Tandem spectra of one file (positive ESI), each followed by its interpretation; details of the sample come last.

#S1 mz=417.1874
140.1061 33 C8H14NO+
151.0382 25 C8H7O3+
165.0913 23 C10H13O2+
182.1177 29 C10H16NO2+
206.1172 100 C12H16NO2+
207.1015 75 C12H15O3+
224.1286 76 C12H18NO3+
242.1391 37 C12H20NO4+
282.1330 18 C14H20NO5+
364.1375 19 C18H22NO7+ (loss of 2 H2O + NH3)
381.1642 18 C18H25N2O7+ (loss of 2 H2O)
399.1758 21 C18H27N2O8+ (loss of H2O)
400.1603 18 C18H26NO9+ (loss of NH3)
417.1873 59 C18H29N2O9+ precursor
Best ion formula, uncertain: C18H29N2O9+. RT 217 s.

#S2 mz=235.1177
99.0427 4 C5H7O2+
101.0584 80 C5H9O2+
102.0622 4
111.0429 100 C6H7O2+
112.0465 5
113.0581 10 C6H9O2+
127.0746 9 C7H11O2+
129.0538 9 C6H9O3+
155.0697 49 C8H11O3+ (loss of C2H8O3)
156.0733 4
173.0808 50 C8H13O4+ (loss of C2H6O2)
174.0837 3
Best ion formula, uncertain: C10H19O6+. This scan alone may not settle the call. RT 225 s.
Ranked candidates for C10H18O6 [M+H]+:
28% 6-[2-(2-hydroxyethoxy)ethoxy]-6-oxohexanoic acid, O=C(O)CCCCC(=O)OCCOCCO
10% bis(2-hydroxyethyl) hexanedioate, O=C(CCCCC(=O)OCCO)OCCO
62% other

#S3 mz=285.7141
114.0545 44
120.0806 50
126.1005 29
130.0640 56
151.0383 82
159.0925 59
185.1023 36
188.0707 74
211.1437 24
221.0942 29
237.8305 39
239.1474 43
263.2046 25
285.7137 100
No confident match or formula. RT 284 s.

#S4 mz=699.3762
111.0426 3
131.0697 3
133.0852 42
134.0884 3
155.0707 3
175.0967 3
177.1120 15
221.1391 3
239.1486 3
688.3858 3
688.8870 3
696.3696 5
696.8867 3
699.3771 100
Formula candidates: C32H59O16+ 0.18. RT 358 s.

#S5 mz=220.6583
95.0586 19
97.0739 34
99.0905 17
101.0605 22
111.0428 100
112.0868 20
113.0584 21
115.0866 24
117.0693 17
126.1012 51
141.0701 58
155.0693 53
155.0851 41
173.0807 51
Unassigned. RT 283 s.

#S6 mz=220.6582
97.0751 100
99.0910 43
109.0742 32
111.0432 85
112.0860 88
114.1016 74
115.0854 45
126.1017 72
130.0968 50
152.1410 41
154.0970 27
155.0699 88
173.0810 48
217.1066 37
Not annotated. RT 278 s.

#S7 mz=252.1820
101.0588 6
111.0427 7
128.1062 13 C7H14NO+
135.0913 10 C8H11N2+
136.0626 9
149.0702 8 C8H9N2O+
155.0697 5
163.0862 18 C9H11N2O+ (loss of C3H11N3)
164.0943 23
165.1008 7 C9H13N2O+ (loss of C3H9N3)
173.0803 6
177.1027 6 C10H13N2O+ (loss of C2H9N3)
193.1334 100 C11H17N2O+ (loss of CH5N3)
194.1368 12
Ion C12H22N5O+, likely [M+H]+ of C12H21N5O; structure open. Class: Diazines. This scan alone may not settle the call. RT 235 s.
Ranked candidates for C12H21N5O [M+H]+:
17% CC(C)C1C(=O)C(CCCNC(=N)N)=NC=C1N
7% CCC(C)c1ncc(CCCNC(=N)N)[nH]c1=O (in silico)
5% Arglecin, CC(C)Cc1ncc(CCCNC(=N)N)[nH]c1=O
71% other

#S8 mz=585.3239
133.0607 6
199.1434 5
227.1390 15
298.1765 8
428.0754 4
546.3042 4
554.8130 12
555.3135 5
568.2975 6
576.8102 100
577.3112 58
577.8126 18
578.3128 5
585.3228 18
Best ion formula, uncertain: C26H45N6O9+. This scan alone may not settle the call. Some main peaks are unassigned, so the spectrum may be mixed. RT 238 s.

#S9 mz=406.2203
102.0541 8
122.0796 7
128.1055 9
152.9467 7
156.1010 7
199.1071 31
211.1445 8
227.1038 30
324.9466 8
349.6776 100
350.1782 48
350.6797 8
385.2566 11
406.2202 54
Small ions: 122.0796 C4H12NO3+, 102.0541 C4H8NO2+. RT 217 s.

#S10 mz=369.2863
95.0844 5 C7H11+
97.0636 6 C6H9O+
109.0748 5 C6H9N2+
121.1005 6 C9H13+
126.1015 23 C6H12N3+
127.0861 11 C6H11N2O+
129.1015 5 C6H13N2O+
130.0854 29 C6H12NO2+
144.1125 21 C6H14N3O+
163.1484 9 C12H19+
172.1080 36 C7H14N3O2+
189.1345 23 C7H17N4O2+
352.2594 7 C19H34N3O3+ (loss of NH3)
369.2859 100 C19H37N4O3+ precursor
Ion C19H37N4O3+, likely [M+H]+ of C19H36N4O3; structure open. Class: Carboxylic acids and derivatives. RT 459 s.

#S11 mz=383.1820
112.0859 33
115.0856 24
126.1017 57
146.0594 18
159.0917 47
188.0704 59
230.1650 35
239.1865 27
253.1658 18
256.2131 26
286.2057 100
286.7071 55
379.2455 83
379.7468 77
Small ions: 115.0856 C5H11N2O+. RT 276 s.

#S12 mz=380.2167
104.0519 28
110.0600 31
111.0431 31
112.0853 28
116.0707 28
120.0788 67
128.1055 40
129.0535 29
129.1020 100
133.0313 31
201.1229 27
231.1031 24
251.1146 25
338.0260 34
Small ions: 116.0707 C5H10NO2+. RT 218 s.

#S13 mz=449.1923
96.0438 20 C5H6NO+
142.0489 18 C6H8NO3+
151.0372 16 C8H7O3+
159.0441 36 C10H7O2+
215.1075 100 C14H15O2+
232.1326 67 C14H18NO2+
233.1167 36 C14H17O3+
250.1432 78 C14H20NO3+
251.1469 17
371.1573 45 C20H23N2O5+ (loss of C2H6O3)
372.1412 15 C20H22NO6+ (loss of C2H7NO2)
373.1747 26 C20H25N2O5+ (loss of C2H4O3)
433.1991 29
449.1902 53 C22H29N2O8+ precursor
[M+H]+ of C22H28N2O8; a weak lead is CC(=O)NC1CC(=O)OC1C(O)C(=O)NC(CC(C)C)C1Cc2cccc(O)c2C(=O)O1 or something close to it. RT 386 s.
Ranked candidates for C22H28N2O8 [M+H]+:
42% CC(=O)NC1CC(=O)OC1C(O)C(=O)NC(CC(C)C)C1Cc2cccc(O)c2C(=O)O1
58% other

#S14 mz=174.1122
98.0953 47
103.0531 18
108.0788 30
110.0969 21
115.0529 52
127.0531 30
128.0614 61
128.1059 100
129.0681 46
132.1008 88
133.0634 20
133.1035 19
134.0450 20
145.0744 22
Ion C8H16NO3+, likely [M+H]+ of C8H15NO3; structure open. RT 240 s.

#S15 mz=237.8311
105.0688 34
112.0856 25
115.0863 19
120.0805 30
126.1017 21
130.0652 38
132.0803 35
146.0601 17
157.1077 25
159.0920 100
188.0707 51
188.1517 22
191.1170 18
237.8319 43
No confident match or formula. RT 283 s.

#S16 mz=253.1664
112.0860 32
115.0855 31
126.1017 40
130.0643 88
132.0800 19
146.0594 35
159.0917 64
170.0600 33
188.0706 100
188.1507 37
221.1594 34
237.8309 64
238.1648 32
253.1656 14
Small ions: 115.0855 C5H11N2O+. RT 286 s.

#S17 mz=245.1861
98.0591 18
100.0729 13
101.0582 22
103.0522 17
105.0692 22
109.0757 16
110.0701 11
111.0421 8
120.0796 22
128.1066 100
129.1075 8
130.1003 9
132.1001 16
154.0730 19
Formula candidates: C12H25N2O3+ 0.09. RT 220 s.

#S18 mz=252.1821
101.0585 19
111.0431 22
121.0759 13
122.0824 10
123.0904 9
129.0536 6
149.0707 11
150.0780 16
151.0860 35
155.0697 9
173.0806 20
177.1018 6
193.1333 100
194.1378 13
Not annotated. RT 221 s.

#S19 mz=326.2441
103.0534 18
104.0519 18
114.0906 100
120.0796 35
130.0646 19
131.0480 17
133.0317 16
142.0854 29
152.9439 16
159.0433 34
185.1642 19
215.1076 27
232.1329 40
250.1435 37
No annotation. RT 299 s.

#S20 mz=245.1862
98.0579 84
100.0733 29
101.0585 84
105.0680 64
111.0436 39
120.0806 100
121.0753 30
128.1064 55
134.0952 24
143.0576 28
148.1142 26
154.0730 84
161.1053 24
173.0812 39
Unknown. RT 232 s.

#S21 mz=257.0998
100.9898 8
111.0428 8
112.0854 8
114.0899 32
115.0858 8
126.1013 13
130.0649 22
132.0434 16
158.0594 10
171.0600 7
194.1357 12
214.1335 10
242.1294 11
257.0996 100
Mass differences fit C6H10O4 to 111.0428. Small ions: 115.0858 C5H11N2O+. RT 229 s.

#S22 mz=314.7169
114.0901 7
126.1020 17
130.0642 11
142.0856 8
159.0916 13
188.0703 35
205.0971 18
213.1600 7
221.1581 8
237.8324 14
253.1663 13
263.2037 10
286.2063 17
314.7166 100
Unknown. RT 280 s.

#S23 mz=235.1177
99.0427 5 C5H7O2+
101.0584 82 C5H9O2+
102.0617 5
111.0428 100 C6H7O2+
112.0466 7
113.0582 9 C6H9O2+
127.0745 8 C7H11O2+
129.0537 9 C6H9O3+
155.0697 54 C8H11O3+ (loss of C2H8O3)
156.0733 5
173.0809 51 C8H13O4+ (loss of C2H6O2)
174.0839 4
217.1074 4
Ion C10H19O6+, likely [M+H]+ of C10H18O6; structure open. This scan alone may not settle the call. RT 231 s.
Ranked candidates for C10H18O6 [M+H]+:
38% 6-[2-(2-hydroxyethoxy)ethoxy]-6-oxohexanoic acid, O=C(O)CCCCC(=O)OCCOCCO
13% bis(2-hydroxyethyl) hexanedioate, O=C(CCCCC(=O)OCCO)OCCO
49% other

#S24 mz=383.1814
112.0853 31
115.0856 24 C5H11N2O+
126.1013 33
149.0707 49 C8H9N2O+
159.0908 41 C10H11N2+
173.0812 46 C8H13O4+
188.0694 35 C11H10NO2+
193.0971 41 C10H13N2O2+
230.1650 36
253.1643 25
286.2055 100
286.7074 34
379.2455 61
379.7459 85
Ion C18H27N2O7+, likely [M+H]+ of C18H26N2O7; structure open. This scan alone may not settle the call. RT 292 s.

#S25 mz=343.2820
97.0757 20 C5H9N2+
114.0912 100 C6H12NO+
118.0672 50
120.0819 23 C8H10N+
128.0667 19
133.0304 26
134.0271 40
142.0858 38 C7H12NO2+
149.0702 19 C8H9N2O+
157.0649 31 C11H9O+
171.1496 25 C9H19N2O+
185.1657 59 C10H21N2O+
188.0701 25 C11H10NO2+
343.2813 71 C16H35N6O2+ precursor
Best ion formula, uncertain: C16H35N6O2+. This scan alone may not settle the call. RT 295 s.

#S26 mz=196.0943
98.0593 67 C5H8NO+ (loss of C3H7NaO2)
98.0953 43 C6H12N+ (loss of C2H3NaO3)
106.0642 14 C7H8N+ (loss of CH7NaO3)
107.0084 15 C4H4NaO2+ (loss of C4H11NO)
107.0484 41 C7H7O+ (loss of CH8NNaO2)
108.0800 29 C7H10N+ (loss of CH5NaO3)
124.1121 58
135.0424 37 C6H8NaO2+ (loss of C2H7NO)
137.0706 13
141.1395 16
152.0645 13
154.0729 100
169.1331 31
193.0884 15
Ion C8H15NNaO3+, likely [M+Na]+ of C8H15NO3; structure open. Another ion of the same compound would help confirm this. RT 241 s.

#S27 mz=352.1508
128.1064 38 C7H14NO+
129.1062 19
132.1014 35 C6H14NO2+
147.0907 100 C9H11N2+
159.0911 64 C10H11N2+
173.0704 65 C10H9N2O+
173.1073 88 C11H13N2+
175.0864 23 C10H11N2O+
201.0653 41 C11H9N2O2+
218.0926 39
263.1384 20 C14H19N2O3+ (loss of C2H3NO3)
291.1340 27 C15H19N2O4+ (loss of CH3NO2)
335.1237 25 C16H19N2O6+ (loss of NH3)
352.1495 54 C16H22N3O6+ precursor
Tentatively Cc1cc2nc(C(N)=O)c(=O)n(CC(O)C(O)C(O)CO)c2cc1C (C16H21N3O6, [M+H]+). RT 252 s.
Ranked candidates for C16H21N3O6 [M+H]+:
60% Cc1cc2nc(C(N)=O)c(=O)n(CC(O)C(O)C(O)CO)c2cc1C
8% Cc1ccc2nc(C(N)=O)c(=O)n(CC(O)C(O)C(O)CO)c2c1C
32% other

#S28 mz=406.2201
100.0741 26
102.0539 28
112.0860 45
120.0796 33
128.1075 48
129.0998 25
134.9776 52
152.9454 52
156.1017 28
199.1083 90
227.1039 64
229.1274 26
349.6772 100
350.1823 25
Small ions: 102.0539 C4H8NO2+. RT 215 s.

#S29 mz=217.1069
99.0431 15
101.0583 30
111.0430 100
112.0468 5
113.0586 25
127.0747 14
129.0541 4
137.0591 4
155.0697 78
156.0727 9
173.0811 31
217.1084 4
Best ion formula, uncertain: C9H14N4NaO+. This scan alone may not settle the call. RT 224 s.

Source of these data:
Organism: Photorhabdus or Xenorhabdus
Instrument: impact
Preparation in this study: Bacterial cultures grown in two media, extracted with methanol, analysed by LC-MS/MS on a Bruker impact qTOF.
Extract: methanol
Method: Bruker impact qTOF LC-MS/MS
Material: bacterial culture extract
Dataset: PhotoXeno Thai screen
Accession: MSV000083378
